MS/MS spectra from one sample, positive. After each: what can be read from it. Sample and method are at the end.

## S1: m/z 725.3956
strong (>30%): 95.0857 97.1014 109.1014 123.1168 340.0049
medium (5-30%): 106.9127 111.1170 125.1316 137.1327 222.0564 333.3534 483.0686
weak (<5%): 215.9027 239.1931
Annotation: Low-mass fragments fit 137.1327 C10H17+, 125.1316 C9H17+, 123.1168 C9H15+, 111.1170 C8H15+, 109.1014 C8H13+, 97.1014 C7H13+, 95.0857 C7H11+. RT 3763 s.

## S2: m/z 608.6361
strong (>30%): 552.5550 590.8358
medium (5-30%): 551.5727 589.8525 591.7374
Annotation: Reads as inorganic or metal-containing ion. RT 3752 s.

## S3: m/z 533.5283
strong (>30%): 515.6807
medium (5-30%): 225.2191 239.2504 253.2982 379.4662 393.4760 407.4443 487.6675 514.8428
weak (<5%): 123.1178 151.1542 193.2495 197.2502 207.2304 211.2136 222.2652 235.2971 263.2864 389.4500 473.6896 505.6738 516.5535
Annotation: Composition C36H69O2+; not identified further. A better scan would help confirm this. RT 3765 s.

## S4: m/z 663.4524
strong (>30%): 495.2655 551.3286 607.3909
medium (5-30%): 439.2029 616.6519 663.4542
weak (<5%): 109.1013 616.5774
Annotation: [M+H]+ of C42H63O4P, probably Tris(2,4-di-tert-butylphenyl)phosphate, CC(C)(C)c1ccc(OP(=O)(Oc2ccc(C(C)(C)C)cc2C(C)(C)C)Oc2ccc(C(C)(C)C)cc2C(C)(C)C)c(C(C)(C)C)c1. Likely class: Organic phosphoric acids and derivatives. RT 3774 s.
Peak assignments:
  m/z 439.2029 C26H32O4P+
  m/z 495.2655 C30H40O4P+ loss of C12H24
  m/z 551.3286 C34H48O4P+ loss of C8H16
  m/z 607.3909 C38H56O4P+ loss of C4H8
  m/z 663.4542 C42H64O4P+ precursor
Chance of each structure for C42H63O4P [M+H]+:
  Tris(2,4-di-tert-butylphenyl)phosphate, CC(C)(C)c1ccc(OP(=O)(Oc2ccc(C(C)(C)C)cc2C(C)(C)C)Oc2ccc(C(C)(C)C)cc2C(C)(C)C)c(C(C)(C)C)c1 80%
  tris(3,5-ditert-butylphenyl) phosphate, CC(C)(C)c1cc(OP(=O)(Oc2cc(C(C)(C)C)cc(C(C)(C)C)c2)Oc2cc(C(C)(C)C)cc(C(C)(C)C)c2)cc(C(C)(C)C)c1 4%
  something else 16%

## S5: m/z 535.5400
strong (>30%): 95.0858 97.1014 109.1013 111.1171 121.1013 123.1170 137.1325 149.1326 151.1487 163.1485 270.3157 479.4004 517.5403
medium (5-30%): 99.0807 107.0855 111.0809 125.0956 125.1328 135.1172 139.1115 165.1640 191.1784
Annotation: Low-mass fragments fit 165.1640 C12H21+, 163.1485 C12H19+, 151.1487 C11H19+, 149.1326 C11H17+, 137.1325 C10H17+, 135.1172 C10H15+, 125.1328 C9H17+, 123.1170 C9H15+, 121.1013 C9H13+, 111.1171 C8H15+, 111.0809 C7H11O+, 109.1013 C8H13+, 107.0855 C8H11+, 97.1014 C7H13+, 95.0858 C7H11+. RT 3751 s.

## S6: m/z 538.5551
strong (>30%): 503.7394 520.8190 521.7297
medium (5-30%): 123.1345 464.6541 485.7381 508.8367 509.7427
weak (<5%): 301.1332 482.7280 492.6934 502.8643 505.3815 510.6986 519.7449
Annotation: Reads as inorganic or metal-containing ion. RT 3750 s.

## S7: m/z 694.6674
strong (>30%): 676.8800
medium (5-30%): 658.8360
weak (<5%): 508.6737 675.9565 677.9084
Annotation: Reads as inorganic or metal-containing ion. RT 3778 s.

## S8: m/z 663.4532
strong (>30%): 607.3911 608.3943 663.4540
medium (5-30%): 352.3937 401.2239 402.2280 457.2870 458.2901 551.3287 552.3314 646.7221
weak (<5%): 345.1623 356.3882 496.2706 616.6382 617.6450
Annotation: Composition C42H64O4P+; not identified further. A better scan would help confirm this. RT 3751 s.

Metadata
Source: Homo sapiens
Instrument: LTQ Orbitrap Velos
Method: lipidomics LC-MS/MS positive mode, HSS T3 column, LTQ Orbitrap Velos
Material: primary human airway epithelial cells
Treatment: icMERS-CoV infection
Time: 12 h
Dataset: Primary human airway epithelial cells lipidome response to an icMERS coronavirus MHAE003
